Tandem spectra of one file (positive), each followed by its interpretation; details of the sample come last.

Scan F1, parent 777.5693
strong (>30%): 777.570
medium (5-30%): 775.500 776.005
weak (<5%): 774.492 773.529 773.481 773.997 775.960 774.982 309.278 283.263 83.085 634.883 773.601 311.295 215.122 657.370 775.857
Composition C40H82NaO12+; not identified further. Another ion of the same compound would help confirm this. Retention time: 491 s.

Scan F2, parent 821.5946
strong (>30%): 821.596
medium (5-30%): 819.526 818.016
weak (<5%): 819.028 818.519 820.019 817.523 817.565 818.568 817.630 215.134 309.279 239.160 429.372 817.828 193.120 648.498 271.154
Tentative composition C42H86NaO13+. Another ion of the same compound would help confirm this. Retention time: 492 s.

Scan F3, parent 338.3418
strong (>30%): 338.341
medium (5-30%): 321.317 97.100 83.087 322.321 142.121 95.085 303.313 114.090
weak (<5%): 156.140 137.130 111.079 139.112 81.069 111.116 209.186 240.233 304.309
Composition C22H44NO+; not identified further. This scan alone may not settle the call. Retention time: 493 s.

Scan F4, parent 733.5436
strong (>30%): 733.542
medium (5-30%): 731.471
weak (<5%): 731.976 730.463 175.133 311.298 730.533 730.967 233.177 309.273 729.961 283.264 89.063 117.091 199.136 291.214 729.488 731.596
Tentative composition C38H78NaO11+. Another ion of the same compound would help confirm this. Retention time: 493 s.

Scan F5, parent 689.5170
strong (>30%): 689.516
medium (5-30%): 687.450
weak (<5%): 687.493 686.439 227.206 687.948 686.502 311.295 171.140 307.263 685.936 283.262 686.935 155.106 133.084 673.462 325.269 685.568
Tentative composition C36H74NaO10+. Another ion of the same compound would help confirm this. Retention time: 495 s.

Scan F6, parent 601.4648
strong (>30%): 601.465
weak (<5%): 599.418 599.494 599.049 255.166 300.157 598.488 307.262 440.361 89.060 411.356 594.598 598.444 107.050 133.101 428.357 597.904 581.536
Tentative composition C32H66NaO8+. Another ion of the same compound would help confirm this. Retention time: 496 s.

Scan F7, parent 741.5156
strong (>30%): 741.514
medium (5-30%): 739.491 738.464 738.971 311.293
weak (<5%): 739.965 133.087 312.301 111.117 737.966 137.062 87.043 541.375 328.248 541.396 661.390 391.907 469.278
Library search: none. No formula scored well. By mass alone: 111.117 C8H15+, 87.043 C4H7O2+. Retention time: 497 s.

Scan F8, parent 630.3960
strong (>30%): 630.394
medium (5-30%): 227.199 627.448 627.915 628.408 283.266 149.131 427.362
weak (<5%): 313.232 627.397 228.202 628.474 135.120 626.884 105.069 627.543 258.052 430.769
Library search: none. No formula scored well. By mass alone: 105.069 C8H9+. Retention time: 499 s.

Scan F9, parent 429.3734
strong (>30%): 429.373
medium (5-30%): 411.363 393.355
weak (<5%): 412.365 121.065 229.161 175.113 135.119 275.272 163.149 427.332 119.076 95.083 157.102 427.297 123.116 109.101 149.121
Composition C29H49O2+; not identified further. Retention time: 501 s.

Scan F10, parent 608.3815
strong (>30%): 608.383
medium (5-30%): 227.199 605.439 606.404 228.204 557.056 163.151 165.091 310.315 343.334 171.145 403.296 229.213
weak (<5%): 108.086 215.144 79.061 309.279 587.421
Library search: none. No formula scored well. By mass alone: 165.091 C10H13O2+. Retention time: 503 s.

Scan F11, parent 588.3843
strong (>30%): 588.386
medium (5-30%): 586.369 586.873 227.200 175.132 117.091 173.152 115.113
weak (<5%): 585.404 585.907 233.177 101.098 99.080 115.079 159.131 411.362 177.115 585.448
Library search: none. No formula scored well. By mass alone: 117.091 C6H13O2+, 99.080 C6H11O+. Retention time: 506 s.

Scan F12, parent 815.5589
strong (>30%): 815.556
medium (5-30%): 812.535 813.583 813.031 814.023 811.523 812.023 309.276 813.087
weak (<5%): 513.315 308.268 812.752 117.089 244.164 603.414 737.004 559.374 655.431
Tentative composition C42H82NNaO10P+. What was isolated is the M+1 isotope of that ion. Retention time: 510 s.

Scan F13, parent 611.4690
strong (>30%): 423.363 [C30H47O+] 424.365
medium (5-30%): 608.385 217.158 [C15H21O+] 411.366 311.297
weak (<5%): 287.233 405.352 [C30H45+] 609.456 189.163 [C14H21+] 285.222 [C20H29O+] 609.396 205.196 [C15H25+]
Likely formula C39H62O5 ([M+H]+, ion C39H63O5+). This scan alone may not settle the call. Retention time: 512 s.

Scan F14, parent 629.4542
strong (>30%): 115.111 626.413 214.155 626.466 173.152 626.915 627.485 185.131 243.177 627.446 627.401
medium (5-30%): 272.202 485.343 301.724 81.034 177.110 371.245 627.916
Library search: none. No formula scored well. By mass alone: 115.111 C7H15O+, 81.034 C5H5O+. Retention time: 513 s.

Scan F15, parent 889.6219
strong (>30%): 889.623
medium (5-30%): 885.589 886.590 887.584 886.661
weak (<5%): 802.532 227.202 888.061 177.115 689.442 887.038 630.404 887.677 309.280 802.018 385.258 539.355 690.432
Tentative composition C46H90NaO14+. This scan alone may not settle the call. Retention time: 517 s.

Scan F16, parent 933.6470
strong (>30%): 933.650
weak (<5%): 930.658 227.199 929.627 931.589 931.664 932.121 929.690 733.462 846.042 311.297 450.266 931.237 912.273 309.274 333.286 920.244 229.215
Tentative composition C48H94NaO15+. Another ion of the same compound would help confirm this. Retention time: 518 s.

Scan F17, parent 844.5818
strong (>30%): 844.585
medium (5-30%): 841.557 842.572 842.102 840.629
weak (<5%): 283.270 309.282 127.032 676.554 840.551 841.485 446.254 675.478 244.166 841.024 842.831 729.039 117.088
Tentative composition C47H84NNaO8P+. Another ion of the same compound would help confirm this. Retention time: 518 s.

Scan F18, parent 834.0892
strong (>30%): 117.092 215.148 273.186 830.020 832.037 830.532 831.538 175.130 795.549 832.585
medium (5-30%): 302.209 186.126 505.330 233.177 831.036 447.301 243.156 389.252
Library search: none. No formula scored well. By mass alone: 117.092 C6H13O2+. Retention time: 519 s.

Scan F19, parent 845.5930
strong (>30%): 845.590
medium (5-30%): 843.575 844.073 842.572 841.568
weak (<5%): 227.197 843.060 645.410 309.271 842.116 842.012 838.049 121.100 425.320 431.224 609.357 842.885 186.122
Tentative composition C44H86NaO13+. This scan alone may not settle the call. Retention time: 520 s.

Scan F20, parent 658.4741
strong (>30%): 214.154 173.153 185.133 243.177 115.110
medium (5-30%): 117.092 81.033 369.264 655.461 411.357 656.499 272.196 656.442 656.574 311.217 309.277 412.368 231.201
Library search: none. No formula scored well. By mass alone: 81.033 C5H5O+. Retention time: 524 s.

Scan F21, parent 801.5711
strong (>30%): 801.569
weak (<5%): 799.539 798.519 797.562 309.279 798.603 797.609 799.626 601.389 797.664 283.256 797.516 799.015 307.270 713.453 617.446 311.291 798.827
Tentative composition C42H82NaO12+. This scan alone may not settle the call. Retention time: 525 s.

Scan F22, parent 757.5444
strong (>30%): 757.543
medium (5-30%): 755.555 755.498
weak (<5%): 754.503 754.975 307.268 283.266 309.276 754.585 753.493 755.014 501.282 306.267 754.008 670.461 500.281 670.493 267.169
Tentative composition C40H78NaO11+. Another ion of the same compound would help confirm this. Retention time: 527 s.

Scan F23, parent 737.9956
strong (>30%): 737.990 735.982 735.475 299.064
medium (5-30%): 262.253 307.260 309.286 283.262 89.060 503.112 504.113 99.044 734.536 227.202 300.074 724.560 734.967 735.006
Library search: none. No formula scored well. By mass alone: 99.044 C5H7O2+, 89.060 C4H9O2+. Commonly read as 89.060 (polyethylene glycol unit), though other structures fit. Retention time: 532 s.

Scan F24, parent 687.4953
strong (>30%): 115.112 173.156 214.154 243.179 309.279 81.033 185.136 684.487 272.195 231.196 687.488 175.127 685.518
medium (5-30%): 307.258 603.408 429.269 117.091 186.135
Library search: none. No formula scored well. By mass alone: 117.091 C6H13O2+, 115.112 C7H15O+. Retention time: 534 s.

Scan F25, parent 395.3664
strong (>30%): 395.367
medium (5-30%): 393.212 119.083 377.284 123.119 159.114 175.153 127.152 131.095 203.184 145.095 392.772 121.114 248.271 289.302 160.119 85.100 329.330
Tentative composition C29H47+. This scan alone may not settle the call. Retention time: 535 s.
